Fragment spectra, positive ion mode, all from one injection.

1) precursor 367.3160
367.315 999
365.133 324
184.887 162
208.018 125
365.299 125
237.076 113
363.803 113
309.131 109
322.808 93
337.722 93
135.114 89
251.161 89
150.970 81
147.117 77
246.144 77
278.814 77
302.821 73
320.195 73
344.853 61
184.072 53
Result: Ion formula probably C21H44NaO3+. A better scan would help confirm this. Retention time: 673 s.

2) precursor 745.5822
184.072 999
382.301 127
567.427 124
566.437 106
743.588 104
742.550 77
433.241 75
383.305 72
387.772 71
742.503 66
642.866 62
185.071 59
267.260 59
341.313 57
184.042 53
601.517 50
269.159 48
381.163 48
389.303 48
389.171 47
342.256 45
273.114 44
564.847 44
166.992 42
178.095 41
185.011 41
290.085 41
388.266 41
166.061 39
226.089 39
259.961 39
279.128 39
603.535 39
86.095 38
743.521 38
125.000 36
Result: Ion C41H82N2O7P+, likely [M+NH4]+ of C41H78NO7P; structure open. Estimated probability 0.74. Retention time: 640 s.
Peak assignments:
  m/z 184.072 C5H15NO4P+
  m/z 185.011 C6H6N2O3P+
  m/z 341.313 C20H41N2O2+

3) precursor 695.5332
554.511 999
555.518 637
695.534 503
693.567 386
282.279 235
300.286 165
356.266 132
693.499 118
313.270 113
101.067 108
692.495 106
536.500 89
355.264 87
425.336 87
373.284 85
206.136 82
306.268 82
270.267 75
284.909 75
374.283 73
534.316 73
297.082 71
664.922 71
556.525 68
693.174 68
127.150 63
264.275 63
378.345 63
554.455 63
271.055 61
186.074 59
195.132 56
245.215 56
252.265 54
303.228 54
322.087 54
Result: Reads as inorganic or metal-containing ion. A better scan would help confirm this. Estimated probability 0.75. Retention time: 676 s.

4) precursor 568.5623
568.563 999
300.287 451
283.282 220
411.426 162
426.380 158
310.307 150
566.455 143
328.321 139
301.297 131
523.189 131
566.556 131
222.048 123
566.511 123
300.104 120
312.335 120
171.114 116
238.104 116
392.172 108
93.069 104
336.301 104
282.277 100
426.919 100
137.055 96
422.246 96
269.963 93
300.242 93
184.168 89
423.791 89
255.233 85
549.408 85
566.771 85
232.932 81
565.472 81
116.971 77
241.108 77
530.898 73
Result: Ion formula probably C36H74NO3+. A better scan would help confirm this. Retention time: 647 s.

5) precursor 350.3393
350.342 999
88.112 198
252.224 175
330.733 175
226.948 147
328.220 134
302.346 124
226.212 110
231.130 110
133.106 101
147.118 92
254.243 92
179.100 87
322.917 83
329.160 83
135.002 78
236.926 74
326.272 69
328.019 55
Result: Ion formula probably C23H44NO+. A better scan would help confirm this. Retention time: 649 s.

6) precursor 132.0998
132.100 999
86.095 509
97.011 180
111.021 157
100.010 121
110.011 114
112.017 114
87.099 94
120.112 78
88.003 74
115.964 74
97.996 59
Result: Losses from the precursor: CH2O2 to 86.095. Fragments with one fitting formula: 86.095 C5H12N+. No formula scored well. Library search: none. Retention time: 653 s.

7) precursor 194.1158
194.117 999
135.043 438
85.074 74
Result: Ion formula C11H16NO2+; adduct and structure open. A better scan would help confirm this. Estimated probability 0.94. Retention time: 643 s.
Peak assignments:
  m/z 135.043 C8H7O2+ (C3H9N lost)
  m/z 194.117 precursor

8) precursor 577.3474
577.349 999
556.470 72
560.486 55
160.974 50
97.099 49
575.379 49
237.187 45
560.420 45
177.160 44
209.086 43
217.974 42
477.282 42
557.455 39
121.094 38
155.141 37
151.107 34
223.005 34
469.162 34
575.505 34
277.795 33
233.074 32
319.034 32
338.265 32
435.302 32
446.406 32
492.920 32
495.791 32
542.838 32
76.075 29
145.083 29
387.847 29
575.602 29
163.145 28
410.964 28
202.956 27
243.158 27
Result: Ion formula probably C34H50NaO6+. Another ion of the same compound would help confirm this. Retention time: 659 s.

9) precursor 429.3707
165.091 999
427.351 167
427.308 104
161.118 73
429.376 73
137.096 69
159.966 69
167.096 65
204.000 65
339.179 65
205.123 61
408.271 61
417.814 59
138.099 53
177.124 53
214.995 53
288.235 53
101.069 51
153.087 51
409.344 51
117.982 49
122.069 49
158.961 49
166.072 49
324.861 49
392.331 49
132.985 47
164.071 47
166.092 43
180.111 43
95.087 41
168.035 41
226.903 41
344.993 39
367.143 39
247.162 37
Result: Ion formula C29H49O2+; adduct and structure open. A better scan would help confirm this. Estimated probability 0.96. Retention time: 669 s.
Peak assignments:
  m/z 95.087 C7H11+
  m/z 137.096 C9H13O+
  m/z 165.091 C10H13O2+
  m/z 205.123 C13H17O2+
  m/z 429.376 precursor

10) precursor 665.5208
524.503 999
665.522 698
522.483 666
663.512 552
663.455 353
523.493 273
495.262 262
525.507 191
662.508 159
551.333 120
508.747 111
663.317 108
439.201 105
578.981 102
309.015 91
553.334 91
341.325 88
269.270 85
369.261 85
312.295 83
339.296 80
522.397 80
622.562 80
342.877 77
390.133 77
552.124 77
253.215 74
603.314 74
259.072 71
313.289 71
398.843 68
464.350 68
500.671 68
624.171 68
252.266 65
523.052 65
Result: Ion formula C35H74N2O7P+; adduct and structure open. A better scan would help confirm this. Retention time: 663 s.

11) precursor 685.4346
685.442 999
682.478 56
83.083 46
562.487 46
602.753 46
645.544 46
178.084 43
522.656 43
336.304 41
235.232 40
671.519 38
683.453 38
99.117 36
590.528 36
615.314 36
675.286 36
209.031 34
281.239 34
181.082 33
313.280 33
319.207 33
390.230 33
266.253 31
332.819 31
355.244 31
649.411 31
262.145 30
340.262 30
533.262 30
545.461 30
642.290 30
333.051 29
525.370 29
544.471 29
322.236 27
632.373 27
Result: Ion formula C42H63NaO4P+; adduct and structure open. Another ion of the same compound would help confirm this. Retention time: 669 s.

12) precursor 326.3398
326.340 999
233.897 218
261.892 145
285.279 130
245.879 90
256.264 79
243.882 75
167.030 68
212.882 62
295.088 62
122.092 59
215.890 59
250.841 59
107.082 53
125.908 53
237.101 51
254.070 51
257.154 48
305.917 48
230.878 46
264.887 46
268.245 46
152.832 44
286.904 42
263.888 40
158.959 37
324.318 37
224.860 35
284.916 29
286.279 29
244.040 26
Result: Ion formula C21H44NO+; adduct and structure open. A better scan would help confirm this. Retention time: 676 s.

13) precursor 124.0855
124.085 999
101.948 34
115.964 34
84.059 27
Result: Ion formula probably C6H10N3+. A better scan would help confirm this. Retention time: 653 s.

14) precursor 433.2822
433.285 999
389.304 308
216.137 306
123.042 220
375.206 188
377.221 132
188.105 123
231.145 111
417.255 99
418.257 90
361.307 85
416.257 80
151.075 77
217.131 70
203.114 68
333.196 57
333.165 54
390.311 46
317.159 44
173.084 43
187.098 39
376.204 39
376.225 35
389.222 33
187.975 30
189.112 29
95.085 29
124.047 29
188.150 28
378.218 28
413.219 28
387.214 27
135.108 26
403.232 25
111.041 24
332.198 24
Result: Ion C28H37N2O2+, likely [M+H]+ of C28H36N2O2; structure open. Estimated probability 0.87. Retention time: 654 s.
Peak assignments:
  m/z 95.085 C7H11+
  m/z 123.042 C7H7O2+
  m/z 151.075 C9H11O2+
  m/z 216.137 C14H18NO+
  m/z 217.131 C13H17N2O+
  m/z 332.198 C23H26NO+
  m/z 333.196 C22H25N2O+
  m/z 375.206 C24H27N2O2+ (C4H10 lost)
  m/z 376.225 C25H30NO2+ (C3H7N lost)
  m/z 377.221 C24H29N2O2+ (C4H8 lost)
  m/z 389.222 C25H29N2O2+ (C3H8 lost)
  m/z 416.257 C28H34NO2+ (NH3 lost)
  m/z 417.255 C27H33N2O2+ (CH4 lost)
  m/z 433.285 precursor
Structure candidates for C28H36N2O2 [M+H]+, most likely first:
  CCOc1ccc2c(c1)C(C)=CC(C)(C)N2c1cc(OCC)cc2c1NC(C)(C)C=C2C 0.44
  other 0.56

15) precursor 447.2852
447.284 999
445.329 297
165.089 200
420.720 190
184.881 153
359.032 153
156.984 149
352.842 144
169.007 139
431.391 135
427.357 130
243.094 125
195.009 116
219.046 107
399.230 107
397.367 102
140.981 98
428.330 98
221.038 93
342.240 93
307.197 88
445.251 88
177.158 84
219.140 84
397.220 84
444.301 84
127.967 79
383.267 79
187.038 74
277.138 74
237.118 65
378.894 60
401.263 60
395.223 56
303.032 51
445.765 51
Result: Ion formula probably C28H40NaO3+. Another ion of the same compound would help confirm this. Retention time: 673 s.

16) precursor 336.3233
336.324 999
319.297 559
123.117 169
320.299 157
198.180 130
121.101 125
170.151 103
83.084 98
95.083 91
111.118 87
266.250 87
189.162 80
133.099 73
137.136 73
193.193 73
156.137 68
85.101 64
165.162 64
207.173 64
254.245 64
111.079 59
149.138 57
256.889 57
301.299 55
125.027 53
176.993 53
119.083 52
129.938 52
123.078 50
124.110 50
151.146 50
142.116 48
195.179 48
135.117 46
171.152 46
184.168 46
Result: Tentatively the lipid FA 22:2 amide (C22H41NO, [M+H]+). A better scan would help confirm this. Estimated probability 0.52. Retention time: 651 s.
Peak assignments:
  m/z 83.084 C6H11+
  m/z 85.101 C6H13+
  m/z 111.079 C7H11O+
  m/z 111.118 C8H15+
  m/z 121.101 C9H13+
  m/z 123.117 C9H15+
  m/z 133.099 C10H13+
  m/z 135.117 C10H15+
  m/z 156.137 C9H18NO+
  m/z 165.162 C12H21+
  m/z 184.168 C11H22NO+
  m/z 207.173 C14H23O+
  m/z 254.245 C16H32NO+ (C6H10 lost)
  m/z 266.250 C17H32NO+ (C5H10 lost)
  m/z 319.297 C22H39O+ (NH3 lost)
  m/z 336.324 precursor

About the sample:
Sample origin: Mus musculus
Acquired on: maXis
Study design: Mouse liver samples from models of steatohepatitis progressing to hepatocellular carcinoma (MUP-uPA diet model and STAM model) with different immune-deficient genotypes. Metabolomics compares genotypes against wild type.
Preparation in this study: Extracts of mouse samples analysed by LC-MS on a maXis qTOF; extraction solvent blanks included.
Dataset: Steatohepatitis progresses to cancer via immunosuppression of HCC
Tags: HCC, NAFLD, NASH
